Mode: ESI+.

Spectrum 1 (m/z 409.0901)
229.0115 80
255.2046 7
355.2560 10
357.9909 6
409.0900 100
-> Likely formula C20H18O8 ([M+Na]+, ion C20H18NaO8+). Likely class: Coumarinolignans. Confidence 0.75. Retention 189 s.
Assigned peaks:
- 229.0115: C10H6NaO5+ (loss of C10H12O3)
- 409.0900: C20H18NaO8+ (precursor)
Ranked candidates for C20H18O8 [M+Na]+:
- 0.30 Cleomiscosin A, COc1cc(C2Oc3c(OC)cc4ccc(=O)oc4c3OC2CO)ccc1O
- 0.09 Cleomiscosin B, COc1cc(C2Oc3c(c(OC)cc4ccc(=O)oc34)OC2CO)ccc1O
- 0.06 COc1cc(C2Oc3c(c(CO)cc4ccc(=O)oc34)OC2CO)ccc1O
- 0.04 COc1cc(C2Oc3c(CO)cc4ccc(=O)oc4c3OC2CO)ccc1O
- 0.03 COc1cc(O)cc(C2Oc3c(c(OC)cc4ccc(=O)oc34)OC2CO)c1
- 0.48 something else

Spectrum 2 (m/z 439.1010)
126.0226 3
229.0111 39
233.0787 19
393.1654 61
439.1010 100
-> Ion formula C21H20NaO9+; adduct and structure open. This ion alone may not settle the call. Retention 190 s.

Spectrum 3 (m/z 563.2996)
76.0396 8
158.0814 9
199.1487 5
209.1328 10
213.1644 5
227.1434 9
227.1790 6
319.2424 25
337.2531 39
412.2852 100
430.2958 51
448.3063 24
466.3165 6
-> Ion formula C26H47N2O9S+; adduct and structure open. Retention 192 s.

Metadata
Organism: Mus musculus
Mass spectrometer: Q Exactive
Material: feces
Project: IHCair BSH mouse fecal QE
Tags: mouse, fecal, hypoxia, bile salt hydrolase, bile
